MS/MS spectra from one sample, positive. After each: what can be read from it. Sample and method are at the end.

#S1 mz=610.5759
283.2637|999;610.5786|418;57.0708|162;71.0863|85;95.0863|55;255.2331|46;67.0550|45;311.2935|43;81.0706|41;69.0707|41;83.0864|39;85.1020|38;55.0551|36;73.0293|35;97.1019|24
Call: The ion is C38H76NO4+. Elutes at 242 s.
Assigned peaks: 610.5786 C38H76NO4+ (precursor); 283.2637 C18H35O2+; 255.2331 C16H31O2+; 95.0863 C7H11+; 81.0706 C6H9+; 71.0863 C5H11+; 69.0707 C5H9+; 67.0550 C5H7+; 57.0708 C4H9+
Candidates for C38H76NO4 [M]+, with the chance of each: 0.30 bis(2-hexadecanoyloxyethyl)-dimethylazanium, CCCCCCCCCCCCCCCC(=O)OCC[N+](C)(C)CCOC(=O)CCCCCCCCCCCCCCC; 0.70 none of these

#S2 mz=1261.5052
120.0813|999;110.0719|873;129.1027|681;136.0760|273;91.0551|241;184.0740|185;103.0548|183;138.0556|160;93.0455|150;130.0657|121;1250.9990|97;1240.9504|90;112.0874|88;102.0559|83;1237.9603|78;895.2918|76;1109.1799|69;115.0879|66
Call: By mass alone: 130.0657 C9H8N+, 120.0813 C8H10N+, 115.0879 C5H11N2O+, 112.0874 C5H10N3+, 110.0719 C5H8N3+, 103.0548 C8H7+, 102.0559 C4H8NO2+, 93.0455 C5H5N2+, 91.0551 C7H7+. Elutes at 165 s.

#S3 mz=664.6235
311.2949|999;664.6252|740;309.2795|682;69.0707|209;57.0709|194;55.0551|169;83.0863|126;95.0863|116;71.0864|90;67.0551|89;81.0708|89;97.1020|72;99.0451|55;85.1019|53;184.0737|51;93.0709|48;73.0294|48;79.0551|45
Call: C42H82NO4+; most likely C42H82NO4 as [M]+. No structure assigned. Elutes at 277 s.
Assigned peaks: 664.6252 C42H82NO4+ (precursor); 311.2949 C20H39O2+; 309.2795 C20H37O2+; 99.0451 C5H7O2+; 97.1020 C7H13+; 95.0863 C7H11+; 93.0709 C7H9+; 85.1019 C6H13+; 83.0863 C6H11+; 81.0708 C6H9+; 79.0551 C6H7+; 73.0294 C3H5O2+; 71.0864 C5H11+; 69.0707 C5H9+; 67.0551 C5H7+; 57.0709 C4H9+; 55.0551 C4H7+
Candidates for C42H82NO4 [M]+, with the chance of each: 0.20 CCCCCCCCC=CCCCCCCCC(=O)OCC[N+](C)(C)CCOC(=O)CCCCCCCCCCCCCCCCC (in silico); 0.80 none of these

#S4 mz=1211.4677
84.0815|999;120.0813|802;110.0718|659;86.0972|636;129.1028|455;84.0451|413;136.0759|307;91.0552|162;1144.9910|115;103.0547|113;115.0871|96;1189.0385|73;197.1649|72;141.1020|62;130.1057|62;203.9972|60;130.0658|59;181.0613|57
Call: By mass alone: 130.0658 C9H8N+, 120.0813 C8H10N+, 115.0871 C5H11N2O+, 110.0718 C5H8N3+, 103.0547 C8H7+, 91.0552 C7H7+, 86.0972 C5H12N+, 84.0815 C5H10N+, 84.0451 C4H6NO+. Elutes at 364 s.

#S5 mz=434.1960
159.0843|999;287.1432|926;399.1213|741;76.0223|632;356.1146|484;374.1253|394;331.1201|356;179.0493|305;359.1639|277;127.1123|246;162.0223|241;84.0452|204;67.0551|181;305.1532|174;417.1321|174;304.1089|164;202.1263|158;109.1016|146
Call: C18H32N3O7S+; most likely C18H31N3O7S as [M+H]+. No structure assigned. This scan alone may not settle the call. Elutes at 146 s.
Assigned peaks: 359.1639 C16H27N2O5S+ (C2H5NO2 lost); 331.1201 C13H21N3O5S+•; 305.1532 C13H25N2O4S+; 304.1089 C12H20N2O5S+•; 287.1432 C13H23N2O3S+; 202.1263 C10H20NOS+; 162.0223 C5H8NO3S+; 159.0843 C8H15OS+; 127.1123 C8H15O+; 109.1016 C8H13+; 84.0452 C4H6NO+; 76.0223 C2H6NS+; 67.0551 C5H7+
Candidates for C18H31N3O7S [M+H]+, with the chance of each: 0.17 CCCCCC(=O)CCSCC(NC(=O)CCC(N)C(=O)O)C(=O)NCC(=O)O (in silico); 0.83 none of these

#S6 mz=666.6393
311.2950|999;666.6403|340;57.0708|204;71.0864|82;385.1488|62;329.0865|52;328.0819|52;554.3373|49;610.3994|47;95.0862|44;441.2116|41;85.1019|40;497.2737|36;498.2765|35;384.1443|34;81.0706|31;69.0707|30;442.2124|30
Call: Tentatively dimethylbis[2-(octadecanoyloxy)ethyl]azanium, CCCCCCCCCCCCCCCCCC(=O)OCC[N+](C)(C)CCOC(=O)CCCCCCCCCCCCCCCCC or a related isomer (C42H84NO4, [M]+). Elutes at 300 s.
Assigned peaks: 666.6403 C42H84NO4+ (precursor); 311.2950 C20H39O2+; 95.0862 C7H11+; 71.0864 C5H11+; 57.0708 C4H9+
Candidates for C42H84NO4 [M]+, with the chance of each: 0.56 dimethylbis[2-(octadecanoyloxy)ethyl]azanium, CCCCCCCCCCCCCCCCCC(=O)OCC[N+](C)(C)CCOC(=O)CCCCCCCCCCCCCCCCC; 0.44 none of these

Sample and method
Organism: Mus musculus
MS platform: Q Exactive Plus
Material: lung tissue
Extract: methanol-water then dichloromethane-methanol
Latitude and longitude as deposited: 35.19 N, 97.44 W
Treatment: influenza A virus infection
Method: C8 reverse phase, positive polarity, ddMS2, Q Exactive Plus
Health: influenza
Data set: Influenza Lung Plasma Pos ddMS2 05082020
